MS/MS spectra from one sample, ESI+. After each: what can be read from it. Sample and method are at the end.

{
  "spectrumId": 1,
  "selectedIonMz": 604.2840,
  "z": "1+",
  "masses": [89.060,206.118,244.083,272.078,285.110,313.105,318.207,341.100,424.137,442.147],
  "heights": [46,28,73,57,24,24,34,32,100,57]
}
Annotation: Low-mass fragments fit 89.060 C4H9O2+. Commonly read as 89.060 (polyethylene glycol unit), though other structures fit. Retention time: 336 s.

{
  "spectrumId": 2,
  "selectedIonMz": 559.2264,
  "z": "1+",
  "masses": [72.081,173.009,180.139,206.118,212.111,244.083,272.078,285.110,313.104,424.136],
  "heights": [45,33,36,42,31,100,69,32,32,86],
  "assignment": ["C4H10N+","C7H9OS2+","C11H18NO+","C12H16NO2+","C11H18NOS+","C11H18NOS2+","C12H18NO2S2+","C13H21N2OS2+","","C19H26N3O4S2+ loss of C5H13NO3"]
}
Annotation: Ion C24H39N4O7S2+, likely [M+H]+ of C24H38N4O7S2; structure open. Retention time: 336 s.

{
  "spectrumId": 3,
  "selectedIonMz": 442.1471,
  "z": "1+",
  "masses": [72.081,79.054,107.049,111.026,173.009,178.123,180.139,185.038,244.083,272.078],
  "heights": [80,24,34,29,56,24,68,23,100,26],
  "assignment": ["C4H10N+","C6H7+","C7H7O+","C6H7S+","C7H9OS2+","C11H16NO+","C11H18NO+","","C11H18NOS2+ loss of C8H10N2O4","C12H18NO2S2+ loss of C7H10N2O3"]
}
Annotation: Ion C19H28N3O5S2+, likely [M+H]+ of C19H27N3O5S2; structure open. Retention time: 336 s.

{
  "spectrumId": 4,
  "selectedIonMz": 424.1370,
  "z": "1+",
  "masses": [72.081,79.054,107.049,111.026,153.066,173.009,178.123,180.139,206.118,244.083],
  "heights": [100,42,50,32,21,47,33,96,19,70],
  "assignment": ["C4H10N+","C6H7+","C7H7O+","C6H7S+","C7H9N2O2+","C7H9OS2+","C11H16NO+","C11H18NO+","C12H16NO2+","C11H18NOS2+ loss of C8H8N2O3"]
}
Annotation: Tentative composition C19H26N3O4S2+. This ion alone may not settle the call. Retention time: 336 s.

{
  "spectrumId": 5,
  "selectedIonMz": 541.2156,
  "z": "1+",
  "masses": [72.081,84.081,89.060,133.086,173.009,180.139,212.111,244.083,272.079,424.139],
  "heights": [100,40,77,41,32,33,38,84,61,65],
  "assignment": ["C4H10N+","C5H10N+","","","C7H9OS2+","C11H18NO+","C11H18NOS+","C11H18NOS2+","",""]
}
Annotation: [M+H]+ of C24H36N4O6S2; a weak lead is Romidepsin, CC=C1NC(=O)C2CSSCCC=CC(CC(=O)NC(C(C)C)C(=O)N2)OC(=O)C(C(C)C)NC1=O or something close to it. Retention time: 336 s.

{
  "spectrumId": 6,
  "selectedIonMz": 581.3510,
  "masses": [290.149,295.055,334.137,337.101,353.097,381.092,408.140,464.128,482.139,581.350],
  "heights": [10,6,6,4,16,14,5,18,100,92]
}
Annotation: Composition C26H54NaO12+; not identified further. This ion alone may not settle the call. Retention time: 337 s.

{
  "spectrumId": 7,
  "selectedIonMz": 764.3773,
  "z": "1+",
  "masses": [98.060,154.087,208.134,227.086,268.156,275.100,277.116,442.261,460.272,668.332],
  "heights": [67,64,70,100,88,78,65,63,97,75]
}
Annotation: Low-mass fragments fit 154.087 C8H12NO2+, 98.060 C5H8NO+. Retention time: 337 s.

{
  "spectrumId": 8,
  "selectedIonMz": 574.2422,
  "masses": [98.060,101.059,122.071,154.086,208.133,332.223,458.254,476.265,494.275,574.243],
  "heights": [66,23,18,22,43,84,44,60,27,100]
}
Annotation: Neutral losses: HPO3 to 494.275, H3PO4 to 476.265. Low-mass fragments fit 154.086 C8H12NO2+, 122.071 C6H8N3+. Retention time: 340 s.

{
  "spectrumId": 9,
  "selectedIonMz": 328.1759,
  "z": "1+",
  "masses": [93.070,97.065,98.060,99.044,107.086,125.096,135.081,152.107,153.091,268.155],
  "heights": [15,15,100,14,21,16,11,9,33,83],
  "assignment": ["C7H9+","C6H9O+","C5H8NO+","C5H7O2+","C8H11+","C8H13O+","C9H11O+ loss of C7H15NO5","C9H14NO+ loss of C7H12O5","C9H13O2+ loss of C7H13NO4","C14H22NO4+ loss of C2H4O2"]
}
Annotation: Ion C16H26NO6+, likely [M+H]+ of C16H25NO6; structure open. Retention time: 340 s.
Chance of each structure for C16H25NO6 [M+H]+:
  CC(=O)OC(C)C=CC(=O)NC1CC(C)C(CC(=O)O)OC1C (in silico) 13%
  none of these 87%

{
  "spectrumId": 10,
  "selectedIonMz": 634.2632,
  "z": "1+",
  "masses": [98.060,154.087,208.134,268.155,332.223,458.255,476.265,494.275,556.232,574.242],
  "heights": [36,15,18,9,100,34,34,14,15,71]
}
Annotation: Neutral losses: C2H4O2 to 574.242. Low-mass fragments fit 154.087 C8H12NO2+, 98.060 C5H8NO+. Candidate ion formulas, none certain: C28H45NO13P+, score 0.27. Retention time: 340 s.

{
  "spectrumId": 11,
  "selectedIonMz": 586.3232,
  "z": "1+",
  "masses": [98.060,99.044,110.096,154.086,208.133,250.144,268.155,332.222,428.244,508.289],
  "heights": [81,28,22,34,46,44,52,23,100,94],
  "assignment": ["C5H8NO+","C5H7O2+","C7H12N+","C8H12NO2+","C12H18NO2+","C14H20NO3+","C14H22NO4+","C20H30NO3+","","C27H42NO8+ loss of C2H6O3"]
}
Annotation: Tentative composition C29H48NO11+. Retention time: 340 s.

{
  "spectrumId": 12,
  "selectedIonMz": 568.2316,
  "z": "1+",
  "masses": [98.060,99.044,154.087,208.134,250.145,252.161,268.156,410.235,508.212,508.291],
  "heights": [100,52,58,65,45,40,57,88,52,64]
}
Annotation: Low-mass fragments fit 154.087 C8H12NO2+, 99.044 C5H7O2+, 98.060 C5H8NO+. Retention time: 341 s.

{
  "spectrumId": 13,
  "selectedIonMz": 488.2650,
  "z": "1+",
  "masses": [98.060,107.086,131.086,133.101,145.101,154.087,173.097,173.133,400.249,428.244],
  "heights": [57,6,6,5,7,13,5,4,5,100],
  "assignment": ["C5H8NO+","C8H11+","C10H11+","","C11H13+","C8H12NO2+","C12H13O+","C13H17+","C24H34NO4+ loss of C3H4O3","C25H34NO5+ loss of C2H4O2"]
}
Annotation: Ion C27H38NO7+, likely [M+H]+ of C27H37NO7; structure open. Retention time: 341 s.

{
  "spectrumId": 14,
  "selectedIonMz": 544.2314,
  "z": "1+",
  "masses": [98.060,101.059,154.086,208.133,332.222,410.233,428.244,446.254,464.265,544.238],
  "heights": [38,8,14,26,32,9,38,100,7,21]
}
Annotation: Neutral losses: H3PO4 to 446.254. Retention time: 341 s.

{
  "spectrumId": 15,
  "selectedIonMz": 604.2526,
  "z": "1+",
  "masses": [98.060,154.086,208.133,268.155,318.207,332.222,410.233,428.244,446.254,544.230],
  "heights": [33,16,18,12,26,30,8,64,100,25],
  "assignment": ["C5H8NO+","C8H12NO2+","C12H18NO2+","C14H22NO4+","C19H28NO3+","C20H30NO3+","C25H32NO4+ loss of C2H11O8P","C25H34NO5+ loss of C2H9O7P","C25H36NO6+ loss of C2H7O6P","C25H39NO10P+ loss of C2H4O2"]
}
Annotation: Tentative composition C27H43NO12P+. Retention time: 342 s.

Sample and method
Organism: Burkholderia
Mass spectrometer: Orbitrap ID-X
Extract: XAD resin
Method: Orbitrap ID-X LC-MS/MS
Dataset: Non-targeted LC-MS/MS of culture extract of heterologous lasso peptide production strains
